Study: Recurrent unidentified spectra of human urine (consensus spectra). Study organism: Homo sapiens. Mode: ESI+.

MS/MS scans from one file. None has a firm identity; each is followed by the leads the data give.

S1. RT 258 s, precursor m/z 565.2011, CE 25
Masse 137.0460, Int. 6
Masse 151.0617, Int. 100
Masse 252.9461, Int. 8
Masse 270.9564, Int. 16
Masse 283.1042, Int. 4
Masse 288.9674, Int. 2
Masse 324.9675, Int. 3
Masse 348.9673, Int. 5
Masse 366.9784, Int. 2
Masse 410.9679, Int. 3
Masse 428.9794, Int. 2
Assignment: Tentative composition C22H29N8O10+. A better scan would help confirm this. Estimated probability 0.89.
Possible structures for C11H14N4O5 [2M+H]+ (probability): 6-O-methylinosine, COc1ncnc2c1ncn2C1OC(CO)C(O)C1O, p=0.26; 1-Methylinosine, Cn1cnc2c(ncn2C2OC(CO)C(O)C2O)c1=O, p=0.10; dehydrocoformycin, O=C1CNC=Nc2c1ncn2C1OC(CO)C(O)C1O, p=0.03; not listed, p=0.61

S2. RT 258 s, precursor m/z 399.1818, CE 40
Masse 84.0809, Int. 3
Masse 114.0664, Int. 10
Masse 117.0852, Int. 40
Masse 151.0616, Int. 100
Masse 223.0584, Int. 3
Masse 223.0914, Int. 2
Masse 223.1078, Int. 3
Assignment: Low-mass fragments fit 151.0616 C6H7N4O+, 114.0664 C4H8N3O+. No formula scored well. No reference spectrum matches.

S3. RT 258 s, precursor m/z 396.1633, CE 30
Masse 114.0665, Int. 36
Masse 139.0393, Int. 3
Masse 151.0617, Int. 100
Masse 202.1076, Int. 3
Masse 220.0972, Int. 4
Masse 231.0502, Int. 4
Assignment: Low-mass fragments fit 151.0617 C6H7N4O+, 114.0665 C4H8N3O+. Formula candidates: C15H22N7O6+ (100% of fragment height). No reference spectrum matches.

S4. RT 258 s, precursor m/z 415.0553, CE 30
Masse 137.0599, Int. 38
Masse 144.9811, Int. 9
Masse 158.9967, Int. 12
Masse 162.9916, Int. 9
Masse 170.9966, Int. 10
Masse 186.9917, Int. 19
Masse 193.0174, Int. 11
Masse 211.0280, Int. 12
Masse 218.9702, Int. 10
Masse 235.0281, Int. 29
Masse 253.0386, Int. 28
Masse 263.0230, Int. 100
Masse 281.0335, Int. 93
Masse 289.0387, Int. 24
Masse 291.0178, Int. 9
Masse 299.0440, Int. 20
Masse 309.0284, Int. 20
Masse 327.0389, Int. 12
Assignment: Likely metal adduct ion. Estimated probability 0.56.

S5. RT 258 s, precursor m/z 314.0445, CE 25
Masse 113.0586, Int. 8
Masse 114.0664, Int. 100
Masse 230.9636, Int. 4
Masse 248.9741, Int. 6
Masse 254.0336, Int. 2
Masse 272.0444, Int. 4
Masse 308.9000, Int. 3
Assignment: Low-mass fragments fit 114.0664 C4H8N3O+. Formula candidates: C11H12N3O6S+ (57% of fragment height). The first would be C11H11N3O6S as [M+H]+. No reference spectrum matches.

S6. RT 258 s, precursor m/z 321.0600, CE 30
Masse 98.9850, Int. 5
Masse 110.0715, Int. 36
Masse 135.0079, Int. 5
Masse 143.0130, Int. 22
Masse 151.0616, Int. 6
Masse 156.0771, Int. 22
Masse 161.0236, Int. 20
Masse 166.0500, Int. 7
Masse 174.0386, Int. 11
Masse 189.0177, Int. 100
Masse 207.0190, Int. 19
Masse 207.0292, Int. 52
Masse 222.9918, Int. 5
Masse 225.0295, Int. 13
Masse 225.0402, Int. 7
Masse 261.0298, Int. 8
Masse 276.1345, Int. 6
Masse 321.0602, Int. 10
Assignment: Losses from the precursor: C5H8O4 to 189.0177. Low-mass fragments fit 156.0771 C6H10N3O2+, 151.0616 C6H7N4O+, 110.0715 C5H8N3+. Commonly read as 110.0715 (histidine immonium), though other structures fit. Formula candidates: C9H14N4O7P+ (84% of fragment height). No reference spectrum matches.

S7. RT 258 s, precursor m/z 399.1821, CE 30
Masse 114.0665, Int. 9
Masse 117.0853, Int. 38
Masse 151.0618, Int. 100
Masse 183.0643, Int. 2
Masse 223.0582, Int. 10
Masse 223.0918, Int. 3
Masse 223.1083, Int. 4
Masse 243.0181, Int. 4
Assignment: Low-mass fragments fit 151.0618 C6H7N4O+, 114.0665 C4H8N3O+. No formula scored well. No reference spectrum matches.

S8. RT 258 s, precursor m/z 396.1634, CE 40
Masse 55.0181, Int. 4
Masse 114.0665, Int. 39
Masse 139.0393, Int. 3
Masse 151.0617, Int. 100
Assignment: Low-mass fragments fit 151.0617 C6H7N4O+, 114.0665 C4H8N3O+. Formula candidates: C15H22N7O6+ (100% of fragment height). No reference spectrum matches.

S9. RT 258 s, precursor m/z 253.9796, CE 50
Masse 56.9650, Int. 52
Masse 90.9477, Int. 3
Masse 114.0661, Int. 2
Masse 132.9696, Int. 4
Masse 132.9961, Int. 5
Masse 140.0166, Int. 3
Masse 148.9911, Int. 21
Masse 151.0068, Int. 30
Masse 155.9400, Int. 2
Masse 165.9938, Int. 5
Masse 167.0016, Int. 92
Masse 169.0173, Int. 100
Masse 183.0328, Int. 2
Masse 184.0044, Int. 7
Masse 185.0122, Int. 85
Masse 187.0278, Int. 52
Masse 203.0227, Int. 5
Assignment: Reads as calcium adduct ion (CaC8H8NO4S+). Estimated probability 0.59.

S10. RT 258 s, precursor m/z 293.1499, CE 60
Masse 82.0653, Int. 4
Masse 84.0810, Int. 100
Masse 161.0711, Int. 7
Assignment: Likely formula C15H20N2O4 ([M+H]+, ion C15H21N2O4+). Estimated probability 0.79.

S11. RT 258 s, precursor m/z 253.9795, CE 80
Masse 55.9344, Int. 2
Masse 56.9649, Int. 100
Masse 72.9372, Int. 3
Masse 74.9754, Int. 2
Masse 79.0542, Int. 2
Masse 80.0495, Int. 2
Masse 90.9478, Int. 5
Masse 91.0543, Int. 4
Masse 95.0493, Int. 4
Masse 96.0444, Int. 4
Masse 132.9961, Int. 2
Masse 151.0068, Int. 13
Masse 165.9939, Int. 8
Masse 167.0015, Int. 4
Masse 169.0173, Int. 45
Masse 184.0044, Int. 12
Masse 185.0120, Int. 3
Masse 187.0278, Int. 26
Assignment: Reads as calcium adduct ion (CaC8H8NO4S+). Estimated probability 0.59.

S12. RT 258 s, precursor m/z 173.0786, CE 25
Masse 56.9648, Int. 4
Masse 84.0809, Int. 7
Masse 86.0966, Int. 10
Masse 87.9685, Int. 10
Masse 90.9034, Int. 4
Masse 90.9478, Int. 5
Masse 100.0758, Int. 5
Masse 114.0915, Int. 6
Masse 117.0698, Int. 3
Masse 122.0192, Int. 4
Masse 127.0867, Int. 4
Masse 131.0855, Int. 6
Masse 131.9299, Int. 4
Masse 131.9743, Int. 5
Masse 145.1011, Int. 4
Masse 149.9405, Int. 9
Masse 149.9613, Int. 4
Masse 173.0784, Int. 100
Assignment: Low-mass fragments fit 127.0867 C6H11N2O+, 100.0758 C5H10NO+. No formula scored well. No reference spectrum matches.

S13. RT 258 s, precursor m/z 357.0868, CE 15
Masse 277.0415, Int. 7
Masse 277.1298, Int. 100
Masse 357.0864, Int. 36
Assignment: Losses from the precursor: SO3 to 277.1298. Likely formula C13H16N4O6S ([M+H]+, ion C13H17N4O6S+). Class: Organic sulfuric acids and derivatives. A better scan would help confirm this. Estimated probability 0.92.
Possible structures for C13H16N4O6S [M+H]+ (probability): COc1cc(Cc2cnc(N)nc2N)cc(OC)c1OS(=O)(=O)O (in silico), p=0.14; not listed, p=0.86

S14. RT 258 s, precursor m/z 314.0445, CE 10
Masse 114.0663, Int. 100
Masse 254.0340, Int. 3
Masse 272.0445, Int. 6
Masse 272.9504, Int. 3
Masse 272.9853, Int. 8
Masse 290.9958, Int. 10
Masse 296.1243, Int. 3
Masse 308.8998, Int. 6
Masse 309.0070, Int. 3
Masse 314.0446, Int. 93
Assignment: Low-mass fragments fit 114.0663 C4H8N3O+. Formula candidates: C11H12N3O6S+ (39% of fragment height). The first would be C11H11N3O6S as [M+H]+. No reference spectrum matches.

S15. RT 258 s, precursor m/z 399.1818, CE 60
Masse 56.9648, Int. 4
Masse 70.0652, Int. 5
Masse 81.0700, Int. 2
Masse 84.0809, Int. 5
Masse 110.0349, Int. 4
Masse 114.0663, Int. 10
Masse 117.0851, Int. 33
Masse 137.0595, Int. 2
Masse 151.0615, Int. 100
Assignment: Low-mass fragments fit 151.0615 C6H7N4O+, 114.0663 C4H8N3O+, 70.0652 C4H8N+. No formula scored well. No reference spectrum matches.
